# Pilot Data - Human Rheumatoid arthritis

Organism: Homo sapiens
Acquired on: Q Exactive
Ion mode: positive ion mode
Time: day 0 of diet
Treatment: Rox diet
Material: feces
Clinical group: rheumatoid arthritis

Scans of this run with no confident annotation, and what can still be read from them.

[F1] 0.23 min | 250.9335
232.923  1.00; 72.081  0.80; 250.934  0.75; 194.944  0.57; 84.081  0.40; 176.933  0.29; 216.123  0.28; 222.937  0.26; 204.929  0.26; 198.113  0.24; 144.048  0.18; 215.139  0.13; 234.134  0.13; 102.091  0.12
Reads as inorganic or metal-containing ion.

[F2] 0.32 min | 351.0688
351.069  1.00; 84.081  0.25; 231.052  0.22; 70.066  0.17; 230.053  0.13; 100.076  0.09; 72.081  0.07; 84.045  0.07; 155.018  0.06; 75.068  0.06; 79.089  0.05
By mass alone: 100.076 C5H10NO+, 84.081 C5H10N+, 84.045 C4H6NO+, 72.081 C4H10N+, 70.066 C4H8N+. Commonly read as 84.081 (lysine or pipecolate immonium), 84.045 (glutamate or glutamine fragment), 70.066 (proline immonium), though other structures fit.

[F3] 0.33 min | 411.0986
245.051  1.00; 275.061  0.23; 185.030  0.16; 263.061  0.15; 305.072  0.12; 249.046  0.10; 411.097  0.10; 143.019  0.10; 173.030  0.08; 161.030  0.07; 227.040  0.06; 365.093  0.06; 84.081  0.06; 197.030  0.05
Mass differences fit C6H10O5 to 249.046. By mass alone: 84.081 C5H10N+. Candidate ion formulas, none certain: C12H19N4O12+ 0.18; C19H20N2NaO5S+ 0.09.

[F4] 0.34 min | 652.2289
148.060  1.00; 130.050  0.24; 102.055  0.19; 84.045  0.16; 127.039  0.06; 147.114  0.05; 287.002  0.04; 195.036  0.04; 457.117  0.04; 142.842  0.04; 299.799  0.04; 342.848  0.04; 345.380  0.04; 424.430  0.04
By mass alone: 130.050 C5H8NO3+, 102.055 C4H8NO2+, 84.045 C4H6NO+. Commonly read as 84.045 (glutamate or glutamine fragment), though other structures fit. Candidate ion formulas, none certain: C36H34N3O9+ 0.16.

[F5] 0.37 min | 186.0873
186.088  1.00 precursor; 138.055  0.28; 84.081  0.15 C5H10N+ (C2H2N2O3 lost); 140.082  0.12 C6H10N3O+ (CH2O2 lost); 144.066  0.11 C6H10NO3+ (CH2N2 lost); 126.055  0.09 C6H8NO2+ (CH4N2O lost); 140.107  0.09; 114.066  0.08 C4H8N3O+ (C3H4O2 lost); 140.071  0.08; 158.093  0.07 C6H12N3O2+ (CO lost); 87.055  0.07 C3H7N2O+ (C4H5NO2 lost); 84.045  0.07 C4H6NO+ (C3H6N2O2 lost); 115.050  0.06 C4H7N2O2+ (C3H5NO lost); 72.081  0.06 C4H10N+ (C3H2N2O3 lost)
The ion is C7H12N3O3+.

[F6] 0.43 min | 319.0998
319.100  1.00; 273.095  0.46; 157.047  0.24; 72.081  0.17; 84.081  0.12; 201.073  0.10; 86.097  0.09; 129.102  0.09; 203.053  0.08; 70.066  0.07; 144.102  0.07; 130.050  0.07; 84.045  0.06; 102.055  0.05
Mass differences fit CH2O2 to 273.095, C6H10O5 to 157.047. By mass alone: 144.102 C7H14NO2+, 130.050 C5H8NO3+, 129.102 C6H13N2O+, 102.055 C4H8NO2+, 86.097 C5H12N+, 84.081 C5H10N+, 84.045 C4H6NO+, 72.081 C4H10N+, 70.066 C4H8N+. Commonly read as 86.097 (leucine or isoleucine immonium), 84.081 (lysine or pipecolate immonium), 70.066 (proline immonium), though other structures fit. Candidate ion formulas, none certain: C9H15N6O7+ 0.23.

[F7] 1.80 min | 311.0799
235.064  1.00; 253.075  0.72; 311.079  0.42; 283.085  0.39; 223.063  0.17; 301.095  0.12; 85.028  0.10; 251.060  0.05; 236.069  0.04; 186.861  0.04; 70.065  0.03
Mass differences fit CO to 283.085. By mass alone: 85.028 C4H5O2+.

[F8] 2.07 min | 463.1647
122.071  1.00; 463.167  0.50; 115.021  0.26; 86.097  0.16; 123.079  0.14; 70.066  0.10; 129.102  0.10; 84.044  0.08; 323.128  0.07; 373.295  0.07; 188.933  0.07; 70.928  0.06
By mass alone: 129.102 C6H13N2O+, 122.071 C6H8N3+, 86.097 C5H12N+, 84.044 C4H6NO+, 70.066 C4H8N+. Commonly read as 86.097 (leucine or isoleucine immonium), though other structures fit. Candidate ion formulas, none certain: C21H27N4O6S+ 0.44.

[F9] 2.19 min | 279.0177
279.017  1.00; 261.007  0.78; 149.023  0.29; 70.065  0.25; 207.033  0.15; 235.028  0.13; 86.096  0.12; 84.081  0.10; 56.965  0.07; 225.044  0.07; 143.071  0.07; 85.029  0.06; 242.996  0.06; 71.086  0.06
Mass differences fit H2O to 261.007, CO2 to 235.028. By mass alone: 143.071 C7H11O3+, 85.029 C4H5O2+, 71.086 C5H11+, 70.065 C4H8N+. Commonly read as 70.065 (proline immonium), though other structures fit.

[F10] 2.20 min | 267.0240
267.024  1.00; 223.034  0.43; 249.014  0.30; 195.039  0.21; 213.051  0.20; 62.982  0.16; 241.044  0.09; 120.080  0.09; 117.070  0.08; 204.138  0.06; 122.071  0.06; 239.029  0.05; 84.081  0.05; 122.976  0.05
Mass differences fit H2O to 249.014, CO to 239.029, CO2 to 223.034.

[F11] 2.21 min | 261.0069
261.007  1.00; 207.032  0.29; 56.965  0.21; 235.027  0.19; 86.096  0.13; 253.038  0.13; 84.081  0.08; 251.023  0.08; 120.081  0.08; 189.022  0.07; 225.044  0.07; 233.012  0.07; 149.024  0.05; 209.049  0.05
Mass differences fit CO to 233.012.

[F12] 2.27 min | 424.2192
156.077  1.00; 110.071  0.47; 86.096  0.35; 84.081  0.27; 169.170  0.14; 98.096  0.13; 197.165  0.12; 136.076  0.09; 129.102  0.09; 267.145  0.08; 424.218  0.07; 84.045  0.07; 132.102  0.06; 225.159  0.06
By mass alone: 169.170 C10H21N2+, 156.077 C6H10N3O2+, 136.076 C8H10NO+, 132.102 C6H14NO2+, 110.071 C5H8N3+, 98.096 C6H12N+, 86.096 C5H12N+, 84.081 C5H10N+, 84.045 C4H6NO+. Commonly read as 110.071 (histidine immonium), 86.096 (leucine or isoleucine immonium), 84.081 (lysine or pipecolate immonium), though other structures fit. Candidate ion formulas, none certain: C19H30N5O6+ 0.22.

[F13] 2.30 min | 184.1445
184.144  1.00 precursor; 114.128  0.43 C7H16N+ (C2H2N2O lost); 100.112  0.11 C6H14N+ (C3H4N2O lost); 156.150  0.10 C8H18N3+ (CO lost); 83.086  0.03 C6H11+ (C3H7N3O lost)
C9H18N3O+; most likely C9H17N3O as [M+H]+. No structure assigned. Class: Carboxylic acids and derivatives.
Possible structures for C9H17N3O [M+H]+ (probability): CCCCCC1C(=O)N=C(N)N1C (in silico), p=0.16 | other, p=0.84

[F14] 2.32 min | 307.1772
177.055  1.00 C10H9O3+ feruloyl acylium; 307.177  0.78 precursor; 145.028  0.16 C9H5O2+ (C6H18N4O lost); 114.103  0.16 C5H12N3+ (C10H11NO3 lost); 86.097  0.15 C5H12N+; 84.081  0.11 C5H10N+; 72.081  0.09 C4H10N+; 290.149  0.09 C15H20N3O3+ (NH3 lost); 70.065  0.08 C4H8N+; 129.102  0.05 C6H13N2O+ (C9H10N2O2 lost); 91.864  0.05; 169.097  0.05 C8H13N2O2+ (C7H10N2O lost)
[M+H]+ of C15H22N4O3, probably Feruloyl agmatine, COc1cc(C=CC(=O)NCCCCNC(=N)N)ccc1O.
Possible structures for C15H22N4O3 [M+H]+ (probability): Feruloyl agmatine, COc1cc(C=CC(=O)NCCCCNC(=N)N)ccc1O, p=0.75 | other, p=0.25

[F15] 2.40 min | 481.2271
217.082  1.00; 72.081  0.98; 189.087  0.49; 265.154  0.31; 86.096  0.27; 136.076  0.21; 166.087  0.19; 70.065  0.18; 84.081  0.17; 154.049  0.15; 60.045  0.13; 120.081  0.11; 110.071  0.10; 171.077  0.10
By mass alone: 171.077 C7H11N2O3+, 136.076 C8H10NO+, 120.081 C8H10N+, 110.071 C5H8N3+, 86.096 C5H12N+, 84.081 C5H10N+, 72.081 C4H10N+, 70.065 C4H8N+, 60.045 C2H6NO+. Commonly read as 136.076 (tyrosine immonium), 86.096 (leucine or isoleucine immonium), 84.081 (lysine or pipecolate immonium), though other structures fit.
